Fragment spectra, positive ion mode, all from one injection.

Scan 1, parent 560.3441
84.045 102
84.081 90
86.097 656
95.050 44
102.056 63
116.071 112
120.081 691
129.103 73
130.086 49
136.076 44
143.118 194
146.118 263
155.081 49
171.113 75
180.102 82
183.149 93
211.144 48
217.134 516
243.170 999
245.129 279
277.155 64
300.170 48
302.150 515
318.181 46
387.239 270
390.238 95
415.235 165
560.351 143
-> C29H46N5O6+; most likely C29H45N5O6 as [M+H]+. No structure assigned. Likely class: Polypeptides. Estimated probability 0.84. tR 6.8 min.

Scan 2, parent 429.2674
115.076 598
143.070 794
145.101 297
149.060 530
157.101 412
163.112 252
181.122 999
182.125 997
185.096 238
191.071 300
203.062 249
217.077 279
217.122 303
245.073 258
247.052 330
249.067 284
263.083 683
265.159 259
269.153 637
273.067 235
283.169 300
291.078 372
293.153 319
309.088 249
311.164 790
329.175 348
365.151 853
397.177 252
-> C22H38NO7+; most likely C22H34O7 as [M+NH4]+. No structure assigned. What was isolated is the M+1 isotope of that ion. Estimated probability 0.77. tR 8.7 min.

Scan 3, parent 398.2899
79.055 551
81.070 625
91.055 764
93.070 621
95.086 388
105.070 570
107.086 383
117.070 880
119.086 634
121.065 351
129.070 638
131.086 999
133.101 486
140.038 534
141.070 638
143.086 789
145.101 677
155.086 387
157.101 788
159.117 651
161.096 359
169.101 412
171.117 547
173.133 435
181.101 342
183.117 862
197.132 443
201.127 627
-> C22H40NO5+; most likely C22H36O5 as [M+NH4]+. No structure assigned. Estimated probability 0.78. tR 9.7 min.

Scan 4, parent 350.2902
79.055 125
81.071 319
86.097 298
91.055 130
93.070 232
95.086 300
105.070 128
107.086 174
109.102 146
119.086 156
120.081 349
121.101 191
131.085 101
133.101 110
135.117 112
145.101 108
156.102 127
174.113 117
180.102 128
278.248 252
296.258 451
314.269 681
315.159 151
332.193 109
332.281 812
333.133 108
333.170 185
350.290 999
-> Losses from the precursor: H2O to 332.281, 2 H2O to 314.269, 3 H2O to 296.258. Ion formula probably C18H40NO5+. Estimated probability 0.80. tR 6.6 min.

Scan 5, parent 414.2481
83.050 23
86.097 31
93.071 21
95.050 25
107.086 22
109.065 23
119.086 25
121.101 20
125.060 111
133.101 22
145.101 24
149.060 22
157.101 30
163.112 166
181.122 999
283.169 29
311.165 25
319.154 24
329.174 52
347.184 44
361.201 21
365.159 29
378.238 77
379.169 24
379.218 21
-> C21H36NO7+; most likely C21H32O7 as [M+NH4]+. No structure assigned. Estimated probability 0.74. tR 7.5 min.

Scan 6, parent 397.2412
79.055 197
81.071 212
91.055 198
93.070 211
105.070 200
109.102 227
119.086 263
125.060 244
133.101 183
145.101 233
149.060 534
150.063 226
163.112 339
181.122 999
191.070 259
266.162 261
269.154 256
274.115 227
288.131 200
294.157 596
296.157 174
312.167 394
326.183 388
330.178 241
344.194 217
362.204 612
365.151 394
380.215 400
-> Losses from the precursor: NH3 to 380.215, H2O + NH3 to 362.204. Ion formula probably C21H34NO6+. What was isolated is the M+1 isotope of that ion. Estimated probability 0.68. tR 8.7 min.

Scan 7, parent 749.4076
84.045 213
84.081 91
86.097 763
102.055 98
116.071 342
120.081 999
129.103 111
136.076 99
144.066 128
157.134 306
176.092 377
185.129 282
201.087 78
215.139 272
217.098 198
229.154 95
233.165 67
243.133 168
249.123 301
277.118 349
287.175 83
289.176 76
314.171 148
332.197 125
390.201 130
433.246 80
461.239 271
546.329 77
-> Fragments with one fitting formula: 157.134 C8H17N2O+, 144.066 C6H10NO3+, 136.076 C8H10NO+, 129.103 C6H13N2O+, 116.071 C5H10NO2+, 102.055 C4H8NO2+, 86.097 C5H12N+, 84.045 C4H6NO+. Ranked ion formulas (unconfirmed): C36H57N6O11+ 0.11. tR 6.9 min.

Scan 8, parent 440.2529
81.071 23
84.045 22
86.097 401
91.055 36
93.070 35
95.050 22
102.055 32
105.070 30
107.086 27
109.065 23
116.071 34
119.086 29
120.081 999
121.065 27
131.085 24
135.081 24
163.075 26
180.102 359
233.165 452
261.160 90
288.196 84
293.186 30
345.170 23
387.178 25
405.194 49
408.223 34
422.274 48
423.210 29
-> [M+H]+ of C25H33N3O4; a weak lead is COC(=O)C(Cc1ccccc1)NC(=O)C(CC(C)C)NC(=O)C(N)Cc1ccccc1 or something close to it. Estimated probability 0.52. tR 6.9 min.
Possible structures for C25H33N3O4 [M+H]+ (probability): 24% COC(=O)C(Cc1ccccc1)NC(=O)C(CC(C)C)NC(=O)C(N)Cc1ccccc1; 6% COC(=O)C(Cc1ccccc1)NC(=O)C(Cc1ccccc1)NC(=O)C(N)CC(C)C (in silico); 70% other

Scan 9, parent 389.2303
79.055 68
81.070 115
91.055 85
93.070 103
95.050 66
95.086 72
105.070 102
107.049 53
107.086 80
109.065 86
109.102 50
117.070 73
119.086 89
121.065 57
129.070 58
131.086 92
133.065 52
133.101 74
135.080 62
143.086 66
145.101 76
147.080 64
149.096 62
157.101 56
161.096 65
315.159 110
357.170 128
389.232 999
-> The ion is C21H34NaO5+. This ion alone may not settle the call. Estimated probability 0.90. tR 10.0 min.

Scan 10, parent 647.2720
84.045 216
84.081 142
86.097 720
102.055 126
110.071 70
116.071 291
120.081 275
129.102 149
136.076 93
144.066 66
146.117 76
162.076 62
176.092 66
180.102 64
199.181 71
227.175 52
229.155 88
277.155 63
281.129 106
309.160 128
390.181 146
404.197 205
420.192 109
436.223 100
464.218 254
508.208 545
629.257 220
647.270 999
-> Fragments with one fitting formula: 146.117 C7H16NO2+, 136.076 C8H10NO+, 129.102 C6H13N2O+, 116.071 C5H10NO2+, 102.055 C4H8NO2+, 86.097 C5H12N+, 84.081 C5H10N+, 84.045 C4H6NO+. tR 6.8 min.

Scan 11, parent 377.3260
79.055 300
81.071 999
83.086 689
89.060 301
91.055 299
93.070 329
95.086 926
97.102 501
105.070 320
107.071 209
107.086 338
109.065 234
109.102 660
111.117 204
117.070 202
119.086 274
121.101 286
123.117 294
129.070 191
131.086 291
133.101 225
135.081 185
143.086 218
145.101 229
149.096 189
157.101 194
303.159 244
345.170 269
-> C21H45O5+; most likely C21H44O5 as [M+H]+. No structure assigned. Estimated probability 0.82. tR 9.9 min.

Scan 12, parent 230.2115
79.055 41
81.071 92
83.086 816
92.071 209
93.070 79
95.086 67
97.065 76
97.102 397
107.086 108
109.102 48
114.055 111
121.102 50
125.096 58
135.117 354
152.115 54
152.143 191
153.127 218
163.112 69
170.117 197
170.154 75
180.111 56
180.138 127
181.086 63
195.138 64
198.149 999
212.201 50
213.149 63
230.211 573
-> The ion is C13H28NO2+. Estimated probability 1.00. tR 7.4 min.

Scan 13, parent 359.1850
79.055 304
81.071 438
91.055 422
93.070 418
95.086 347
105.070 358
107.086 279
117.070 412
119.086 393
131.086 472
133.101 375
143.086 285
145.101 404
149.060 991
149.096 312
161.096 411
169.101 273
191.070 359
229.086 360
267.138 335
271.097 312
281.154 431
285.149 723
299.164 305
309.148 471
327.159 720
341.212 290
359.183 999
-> Losses from the precursor: CH4O to 327.159, C2H4O2 to 299.164. Fragments with one fitting formula: 145.101 C11H13+, 133.101 C10H13+, 131.086 C10H11+, 119.086 C9H11+, 117.070 C9H9+, 105.070 C8H9+, 93.070 C7H9+, 91.055 C7H7+. Ranked ion formulas (unconfirmed): C21H27O5+ 0.89. tR 9.2 min.

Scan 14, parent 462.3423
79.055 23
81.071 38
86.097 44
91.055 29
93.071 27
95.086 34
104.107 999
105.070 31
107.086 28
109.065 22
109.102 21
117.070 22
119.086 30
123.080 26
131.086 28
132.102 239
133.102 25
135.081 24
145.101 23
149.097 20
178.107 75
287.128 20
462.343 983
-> [M+H]+ of C24H47NO7; a weak lead is LDGCC 14:0, CCCCCCCCCCCCCC(=O)OCC(O)COC(OCC[N+](C)(C)C)C(=O)[O-] or something close to it. Estimated probability 0.64. tR 9.7 min.
Possible structures for C24H47NO7 [M+H]+ (probability): 43% LDGCC 14:0, CCCCCCCCCCCCCC(=O)OCC(O)COC(OCC[N+](C)(C)C)C(=O)[O-]; 57% other

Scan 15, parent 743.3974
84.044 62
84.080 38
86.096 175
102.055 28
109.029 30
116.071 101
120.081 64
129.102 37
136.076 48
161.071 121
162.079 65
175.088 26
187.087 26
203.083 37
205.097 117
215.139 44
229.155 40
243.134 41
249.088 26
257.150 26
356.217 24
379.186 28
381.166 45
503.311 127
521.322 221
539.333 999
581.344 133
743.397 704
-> Fragments with one fitting formula: 116.071 C5H10NO2+, 86.096 C5H12N+, 84.044 C4H6NO+. tR 6.9 min.

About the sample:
Organism listed for the study: Lingulodinium
Acquired on: Q Exactive
Preparation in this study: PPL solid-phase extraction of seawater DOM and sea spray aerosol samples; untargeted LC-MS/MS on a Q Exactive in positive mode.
Run details: material: seawater dissolved organic matter (PPL extracted); method: positive mode; setting: coastal pier, red tide bloom
Project: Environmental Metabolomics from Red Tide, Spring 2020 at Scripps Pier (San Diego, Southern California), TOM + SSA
